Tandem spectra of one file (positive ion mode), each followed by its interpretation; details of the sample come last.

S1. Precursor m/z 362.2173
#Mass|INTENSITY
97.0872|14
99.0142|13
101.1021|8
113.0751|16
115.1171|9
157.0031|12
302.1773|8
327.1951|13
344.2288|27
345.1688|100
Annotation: Composition C17H32NO7+; not identified further. A better scan would help confirm this. Some main peaks are unassigned, so the spectrum may be mixed. RT = 5.6 min

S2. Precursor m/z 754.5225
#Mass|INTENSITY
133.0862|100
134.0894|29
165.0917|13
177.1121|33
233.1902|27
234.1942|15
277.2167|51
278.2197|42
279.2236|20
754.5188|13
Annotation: Best ion formula, uncertain: C38H74NO13+. What was isolated is the M+2 isotope of that ion. RT = 5.6 min

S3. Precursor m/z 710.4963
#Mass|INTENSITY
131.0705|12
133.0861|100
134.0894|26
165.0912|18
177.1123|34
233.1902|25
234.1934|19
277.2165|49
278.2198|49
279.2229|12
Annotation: Ion C36H70NO12+, likely [M+NH4]+ of C36H66O12; structure open. What was isolated is the M+2 isotope of that ion. RT = 5.6 min

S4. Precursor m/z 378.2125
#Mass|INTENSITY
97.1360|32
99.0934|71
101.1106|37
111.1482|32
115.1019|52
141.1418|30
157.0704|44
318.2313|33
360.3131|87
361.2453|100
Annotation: No confident match or formula. RT = 5.7 min

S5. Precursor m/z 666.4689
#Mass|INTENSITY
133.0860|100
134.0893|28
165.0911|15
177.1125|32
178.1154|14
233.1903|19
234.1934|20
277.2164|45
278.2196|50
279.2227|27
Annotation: Fragments with one fitting formula: 133.0860 C6H13O3+. RT = 5.8 min

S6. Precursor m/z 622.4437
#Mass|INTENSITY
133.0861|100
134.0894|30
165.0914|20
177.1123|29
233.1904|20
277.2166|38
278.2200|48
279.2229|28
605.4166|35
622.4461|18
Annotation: Composition C32H62NO10+; not identified further. What was isolated is the M+2 isotope of that ion. RT = 5.8 min

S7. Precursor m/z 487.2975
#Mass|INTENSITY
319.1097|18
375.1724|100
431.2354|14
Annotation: Tentatively CC(C)(C)c1cc2c(c(C(C)(C)C)c1)OP(=O)(O)Oc1c(cc(C(C)(C)C)cc1C(C)(C)C)C2 (C29H43O4P, [M+H]+). Class: Organic phosphoric acids and derivatives. RT = 5.8 min.
Ranked candidates for C29H43O4P [M+H]+: CC(C)(C)c1cc2c(c(C(C)(C)C)c1)OP(=O)(O)Oc1c(cc(C(C)(C)C)cc1C(C)(C)C)C2 53%; CC(C)(C)c1ccc2c(C(C)(C)C)c1Cc1c(C(C)(C)C)ccc(c1C(C)(C)C)OP(=O)(O)O2 4%; COP1(=O)Oc2c(cc(C(C)(C)C)cc2C(C)(C)C)-c2cc(C(C)(C)C)cc(C(C)(C)C)c2O1 4%; CC(C)(C)c1cc2c(c(C(C)(C)C)c1)Cc1c(cc(C(C)(C)C)cc1C(C)(C)C)OP(=O)(O)O2 4%; none of these 35%
Annotated peaks: 319.1097 = C17H20O4P+; 375.1724 = C21H28O4P+; 431.2354 = C25H36O4P+

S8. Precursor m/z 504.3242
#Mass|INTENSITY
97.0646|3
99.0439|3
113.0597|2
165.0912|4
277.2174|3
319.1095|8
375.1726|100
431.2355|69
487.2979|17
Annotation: Best ion formula, uncertain: C29H47NO4P+. RT = 5.8 min.
Ranked candidates for C29H43O4P [M+NH4]+: CC(C)(C)c1cc2c(c(C(C)(C)C)c1)OP(=O)(O)Oc1c(cc(C(C)(C)C)cc1C(C)(C)C)C2 47%; none of these 53%
Annotated peaks: 319.1095 = C17H20O4P+; 375.1726 = C21H28O4P+; 431.2355 = C25H36O4P+; 487.2979 = C29H44O4P+

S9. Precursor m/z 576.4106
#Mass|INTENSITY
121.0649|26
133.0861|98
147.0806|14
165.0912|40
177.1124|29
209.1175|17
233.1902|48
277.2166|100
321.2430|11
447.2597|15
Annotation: Tentatively Anapoe-X-114, CC(C)(C)CC(C)(C)c1ccc(OCCOCCOCCOCCOCCOCCOCCOCCO)cc1 (C30H54O9, [M+NH4]+). Class: Benzene and substituted derivatives. RT = 5.8 min.
Ranked candidates for C30H54O9 [M+NH4]+: Anapoe-X-114, CC(C)(C)CC(C)(C)c1ccc(OCCOCCOCCOCCOCCOCCOCCOCCO)cc1 61%; none of these 39%
Annotated peaks: 121.0649 = C8H9O+; 133.0861 = C6H13O3+; 147.0806 = C10H11O+; 165.0912 = C10H13O2+; 177.1124 = C8H17O4+; 209.1175 = C12H17O3+; 233.1902 = C16H25O+; 277.2166 = C18H29O2+; 447.2597 = C22H39O9+

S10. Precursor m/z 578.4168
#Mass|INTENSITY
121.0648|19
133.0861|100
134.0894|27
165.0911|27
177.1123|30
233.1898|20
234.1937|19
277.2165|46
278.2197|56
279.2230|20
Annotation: Ion C30H58NO9+, likely [M+NH4]+ of C30H54O9; structure open. What was isolated is the M+2 isotope of that ion. RT = 5.9 min

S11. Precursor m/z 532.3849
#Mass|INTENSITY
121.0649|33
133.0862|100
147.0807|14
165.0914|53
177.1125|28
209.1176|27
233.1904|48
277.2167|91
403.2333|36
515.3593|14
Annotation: [M+NH4]+ of C28H50O8, probably CC(C)(C)CC(C)(C)c1ccc(OCCOCCOCCOCCOCCOCCOCCO)cc1. Class: Benzene and substituted derivatives. RT = 5.9 min.
Ranked candidates for C28H50O8 [M+NH4]+: CC(C)(C)CC(C)(C)c1ccc(OCCOCCOCCOCCOCCOCCOCCO)cc1 74%; none of these 26%
Annotated peaks: 121.0649 = C8H9O+; 147.0807 = C10H11O+; 165.0914 = C10H13O2+; 209.1176 = C12H17O3+; 233.1904 = C16H25O+ (*CCOc1ccc(C(C)(C)CC(C)(C)C)cc1); 277.2167 = C18H29O2+ (*CCOCCOc1ccc(C(C)(C)CC(C)(C)C)cc1); 403.2333 = C20H35O8+ (*c1ccc(OCCOCCOCCOCCOCCOCCOCCO)cc1); 515.3593 = C28H51O8+

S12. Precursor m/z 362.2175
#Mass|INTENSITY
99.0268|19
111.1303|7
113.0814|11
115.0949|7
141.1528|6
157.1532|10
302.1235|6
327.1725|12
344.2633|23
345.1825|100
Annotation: Composition C17H32NO7+; not identified further. A better scan would help confirm this. RT = 6.0 min

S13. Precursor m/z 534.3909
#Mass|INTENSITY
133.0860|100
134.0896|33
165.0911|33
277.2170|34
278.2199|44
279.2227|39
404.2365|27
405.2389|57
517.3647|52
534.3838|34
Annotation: Best ion formula, uncertain: C28H54NO8+. What was isolated is the M+2 isotope of that ion. RT = 6.0 min

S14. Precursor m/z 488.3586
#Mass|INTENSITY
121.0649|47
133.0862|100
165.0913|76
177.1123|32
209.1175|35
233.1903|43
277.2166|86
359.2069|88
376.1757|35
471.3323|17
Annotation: [M+NH4]+ of C26H46O7, probably CC(C)(C)CC(C)(C)c1ccc(OCCOCCOCCOCCOCCOCCO)cc1. Class: Benzene and substituted derivatives. RT = 6.1 min.
Ranked candidates for C26H46O7 [M+NH4]+: CC(C)(C)CC(C)(C)c1ccc(OCCOCCOCCOCCOCCOCCO)cc1 72%; none of these 28%
Annotated peaks: 121.0649 = C8H9O+; 165.0913 = C10H13O2+; 209.1175 = C12H17O3+; 233.1903 = C16H25O+ (*CCOc1ccc(C(C)(C)CC(C)(C)C)cc1); 359.2069 = C18H31O7+ (*c1ccc(OCCOCCOCCOCCOCCOCCO)cc1); 471.3323 = C26H47O7+

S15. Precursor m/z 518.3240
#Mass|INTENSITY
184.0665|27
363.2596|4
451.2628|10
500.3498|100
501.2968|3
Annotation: Composition C26H49NO7P+; not identified further. A better scan would help confirm this. Some main peaks are unassigned, so the spectrum may be mixed. RT = 6.1 min

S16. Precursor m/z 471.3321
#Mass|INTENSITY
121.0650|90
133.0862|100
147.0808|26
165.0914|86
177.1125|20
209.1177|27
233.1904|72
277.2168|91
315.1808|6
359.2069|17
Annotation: Tentatively CC(C)(C)CC(C)(C)c1ccc(OCCOCCOCCOCCOCCOCCO)cc1 (C26H46O7, [M+H]+). Class: Benzene and substituted derivatives. RT = 6.1 min.
Ranked candidates for C26H46O7 [M+H]+: CC(C)(C)CC(C)(C)c1ccc(OCCOCCOCCOCCOCCOCCO)cc1 67%; none of these 33%
Annotated peaks: 121.0650 = C8H9O+; 147.0808 = C10H11O+; 165.0914 = C10H13O2+; 209.1177 = C12H17O3+; 233.1904 = C16H25O+; 277.2168 = C18H29O2+; 315.1808 = C16H27O6+; 359.2069 = C18H31O7+

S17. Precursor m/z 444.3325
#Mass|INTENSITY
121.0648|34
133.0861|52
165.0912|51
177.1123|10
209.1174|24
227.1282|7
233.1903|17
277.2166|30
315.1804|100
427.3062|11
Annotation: [M+NH4]+ of C24H42O6, probably CC(C)(C)CC(C)(C)c1ccc(OCCOCCOCCOCCOCCO)cc1. Class: Benzene and substituted derivatives. RT = 6.2 min.
Ranked candidates for C24H42O6 [M+NH4]+: CC(C)(C)CC(C)(C)c1ccc(OCCOCCOCCOCCOCCO)cc1 71%; CCCCCC(C)(C)c1ccc(OCCOCCOCCOCCOCCO)cc1 4%; none of these 25%
Annotated peaks: 121.0648 = C8H9O+; 165.0912 = C10H13O2+; 209.1174 = C12H17O3+; 227.1282 = C12H19O4+; 233.1903 = C16H25O+ (*CCOc1ccc(C(C)(C)CC(C)(C)C)cc1); 315.1804 = C16H27O6+ (*c1ccc(OCCOCCOCCOCCOCCO)cc1); 427.3062 = C24H43O6+

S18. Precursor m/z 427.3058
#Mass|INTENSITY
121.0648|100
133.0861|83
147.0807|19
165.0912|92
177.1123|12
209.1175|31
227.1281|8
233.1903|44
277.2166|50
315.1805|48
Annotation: Tentatively CC(C)(C)CC(C)(C)c1ccc(OCCOCCOCCOCCOCCO)cc1 (C24H42O6, [M+H]+). Class: Benzene and substituted derivatives. RT = 6.2 min.
Ranked candidates for C24H42O6 [M+H]+: CC(C)(C)CC(C)(C)c1ccc(OCCOCCOCCOCCOCCO)cc1 69%; CCCCCC(C)(C)c1ccc(OCCOCCOCCOCCOCCO)cc1 4%; none of these 27%
Annotated peaks: 121.0648 = C8H9O+; 147.0807 = C10H11O+; 165.0912 = C10H13O2+; 209.1175 = C12H17O3+; 227.1281 = C12H19O4+; 233.1903 = C16H25O+; 277.2166 = C18H29O2+; 315.1805 = C16H27O6+

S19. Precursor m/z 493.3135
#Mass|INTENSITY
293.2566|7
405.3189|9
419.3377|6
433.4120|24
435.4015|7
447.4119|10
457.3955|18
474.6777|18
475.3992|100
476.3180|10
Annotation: Composition C26H46NaO7+; not identified further. This ion alone may not settle the call. RT = 6.2 min

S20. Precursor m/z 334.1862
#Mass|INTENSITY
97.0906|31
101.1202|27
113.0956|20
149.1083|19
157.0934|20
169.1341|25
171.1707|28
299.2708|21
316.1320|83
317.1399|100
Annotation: Composition C15H28NO7+; not identified further. A better scan would help confirm this. RT = 6.3 min

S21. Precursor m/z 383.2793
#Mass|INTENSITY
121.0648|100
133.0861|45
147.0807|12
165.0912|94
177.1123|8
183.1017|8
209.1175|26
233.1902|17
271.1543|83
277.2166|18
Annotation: [M+H]+ of C22H38O5, probably Triton X-45(n=4), CC(C)(C)CC(C)(C)c1ccc(OCCOCCOCCOCCO)cc1. Class: Benzene and substituted derivatives. RT = 6.3 min.
Ranked candidates for C22H38O5 [M+H]+: Triton X-45(n=4), CC(C)(C)CC(C)(C)c1ccc(OCCOCCOCCOCCO)cc1 75%; none of these 25%
Annotated peaks: 121.0648 = C8H9O+; 147.0807 = C10H11O+; 165.0912 = C10H13O2+; 183.1017 = C10H15O3+; 209.1175 = C12H17O3+; 233.1902 = C16H25O+ (*CCOc1ccc(C(C)(C)CC(C)(C)C)cc1); 271.1543 = C14H23O5+ (*c1ccc(OCCOCCOCCOCCO)cc1); 277.2166 = C18H29O2+ (*CCOCCOc1ccc(C(C)(C)CC(C)(C)C)cc1)

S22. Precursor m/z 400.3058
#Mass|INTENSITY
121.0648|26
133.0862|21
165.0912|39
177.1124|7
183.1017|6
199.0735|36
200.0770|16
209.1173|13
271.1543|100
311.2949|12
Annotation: Tentatively Triton X-45(n=4), CC(C)(C)CC(C)(C)c1ccc(OCCOCCOCCOCCO)cc1 (C22H38O5, [M+NH4]+). Class: Benzene and substituted derivatives. RT = 6.4 min.
Ranked candidates for C22H38O5 [M+NH4]+: Triton X-45(n=4), CC(C)(C)CC(C)(C)c1ccc(OCCOCCOCCOCCO)cc1 70%; none of these 30%
Annotated peaks: 121.0648 = C8H9O+; 165.0912 = C10H13O2+; 183.1017 = C10H15O3+; 209.1173 = C12H17O3+; 271.1543 = C14H23O5+; 311.2949 = C20H39O2+

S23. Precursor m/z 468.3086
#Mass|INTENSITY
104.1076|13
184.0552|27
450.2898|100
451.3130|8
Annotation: Best ion formula, uncertain: C22H47NO7P+. Some main peaks are unassigned, so the spectrum may be mixed. RT = 6.4 min

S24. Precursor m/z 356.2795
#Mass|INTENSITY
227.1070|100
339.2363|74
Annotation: Best ion formula, uncertain: C20H38NO4+. Some main peaks are unassigned, so the spectrum may be mixed. RT = 6.4 min

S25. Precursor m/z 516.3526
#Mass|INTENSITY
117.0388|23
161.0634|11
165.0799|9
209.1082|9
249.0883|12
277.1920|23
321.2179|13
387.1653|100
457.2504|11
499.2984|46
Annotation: Best ion formula, uncertain: C27H50NO8+. A better scan would help confirm this. Some main peaks are unassigned, so the spectrum may be mixed. RT = 6.4 min

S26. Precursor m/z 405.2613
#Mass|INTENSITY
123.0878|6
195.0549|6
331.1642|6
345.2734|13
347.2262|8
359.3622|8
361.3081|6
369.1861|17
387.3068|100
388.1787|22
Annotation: Best ion formula, uncertain: C22H38NaO5+. This ion alone may not settle the call. RT = 6.4 min

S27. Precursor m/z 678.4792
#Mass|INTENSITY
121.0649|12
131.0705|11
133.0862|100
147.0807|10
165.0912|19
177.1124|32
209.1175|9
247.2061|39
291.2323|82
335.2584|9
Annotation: Tentatively CCCCCCCCCc1ccc(OCCOCCOCCOCCOCCOCCOCCOCCOCCOCCO)cc1 or a related isomer (C35H64O11, [M+NH4]+). Class: Phenol ethers. RT = 6.5 min.
Ranked candidates for C35H64O11 [M+NH4]+: CCCCCCCCCc1ccc(OCCOCCOCCOCCOCCOCCOCCOCCOCCOCCO)cc1 34%; CC(C)CC(C)CC(C)c1ccc(OCCOCCOCCOCCOCCOCCOCCOCCOCCOCCO)cc1 6%; CCC(C)CCC(CC)c1ccc(OCCOCCOCCOCCOCCOCCOCCOCCOCCOCCO)cc1 6%; CCCCCCC(C)(C)c1ccc(OCCOCCOCCOCCOCCOCCOCCOCCOCCOCCO)cc1 4%; CC(C)CCCCCCc1ccc(OCCOCCOCCOCCOCCOCCOCCOCCOCCOCCO)cc1 3%; none of these 47%
Annotated peaks: 121.0649 = C8H9O+; 131.0705 = C6H11O3+; 133.0862 = C6H13O3+; 147.0807 = C10H11O+; 165.0912 = C10H13O2+; 177.1124 = C8H17O4+; 209.1175 = C12H17O3+; 247.2061 = C17H27O+; 291.2323 = C19H31O2+; 335.2584 = C21H35O3+

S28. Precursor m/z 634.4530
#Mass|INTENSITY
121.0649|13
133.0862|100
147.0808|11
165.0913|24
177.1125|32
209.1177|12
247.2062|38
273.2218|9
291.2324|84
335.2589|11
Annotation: Tentatively Nonoxynol-9, CCCCCCCCCc1ccc(OCCOCCOCCOCCOCCOCCOCCOCCOCCO)cc1 (C33H60O10, [M+NH4]+). Class: Phenol ethers. RT = 6.5 min.
Ranked candidates for C33H60O10 [M+NH4]+: Nonoxynol-9, CCCCCCCCCc1ccc(OCCOCCOCCOCCOCCOCCOCCOCCOCCO)cc1 52%; CCC(C)CCC(CC)c1ccc(OCCOCCOCCOCCOCCOCCOCCOCCOCCO)cc1 7%; CCC(C)CC(C)(CC)c1ccc(OCCOCCOCCOCCOCCOCCOCCOCCOCCO)cc1 6%; CCCCCCC(C)(C)c1ccc(OCCOCCOCCOCCOCCOCCOCCOCCOCCO)cc1 5%; none of these 30%
Annotated peaks: 121.0649 = C8H9O+; 133.0862 = C6H13O3+; 147.0808 = C10H11O+; 165.0913 = C10H13O2+; 177.1125 = C8H17O4+; 209.1177 = C12H17O3+; 247.2062 = C17H27O+; 273.2218 = C19H29O+; 291.2324 = C19H31O2+; 335.2589 = C21H35O3+

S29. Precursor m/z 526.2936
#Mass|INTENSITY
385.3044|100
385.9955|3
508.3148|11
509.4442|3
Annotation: Best ion formula, uncertain: C30H36N7O2+. A better scan would help confirm this. Some main peaks are unassigned, so the spectrum may be mixed. RT = 6.6 min

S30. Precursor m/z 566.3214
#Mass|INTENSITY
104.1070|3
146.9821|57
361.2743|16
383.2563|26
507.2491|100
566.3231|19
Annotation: Likely the lipid LPC 20:4 (C28H50NO7P, [M+Na]+). RT = 6.6 min.
Annotated peaks: 146.9821 = C2H5NaO4P+; 361.2743 = C23H37O3+; 507.2491 = C25H41NaO7P+; 566.3231 = C28H50NNaO7P+ (precursor)

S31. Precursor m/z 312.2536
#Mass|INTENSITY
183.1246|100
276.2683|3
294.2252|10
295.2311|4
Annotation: Composition C18H34NO3+; not identified further. A better scan would help confirm this. RT = 6.6 min

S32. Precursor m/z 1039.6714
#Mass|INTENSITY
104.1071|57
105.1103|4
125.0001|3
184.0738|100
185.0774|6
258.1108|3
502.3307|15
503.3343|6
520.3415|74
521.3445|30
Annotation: Best ion formula, uncertain: C52H101N2O14P2+. Class: Glycerophospholipids. RT = 6.9 min.
Annotated peaks: 104.1071 = C5H14NO+; 184.0738 = C5H15NO4P+

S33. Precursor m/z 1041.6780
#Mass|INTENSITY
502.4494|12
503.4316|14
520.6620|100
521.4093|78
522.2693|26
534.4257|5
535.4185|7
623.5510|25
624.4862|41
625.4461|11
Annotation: Best ion formula, uncertain: C52H101N2O14P2+. What was isolated is the M+2 isotope of that ion. RT = 6.9 min

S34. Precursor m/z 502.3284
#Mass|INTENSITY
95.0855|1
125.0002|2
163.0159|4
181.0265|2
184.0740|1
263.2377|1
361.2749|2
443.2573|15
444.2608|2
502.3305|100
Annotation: Best ion formula, uncertain: C26H49NO6P+. RT = 6.9 min.
Annotated peaks: 125.0002 = C2H6O4P+; 163.0159 = C5H8O4P+; 181.0265 = C5H10O5P+; 184.0740 = C5H15NO4P+; 361.2749 = C23H37O3+; 443.2573 = C23H40O6P+; 502.3305 = C26H49NO6P+ (precursor)

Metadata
Organism: Homo sapiens
MS platform: LTQ Velos ETD
This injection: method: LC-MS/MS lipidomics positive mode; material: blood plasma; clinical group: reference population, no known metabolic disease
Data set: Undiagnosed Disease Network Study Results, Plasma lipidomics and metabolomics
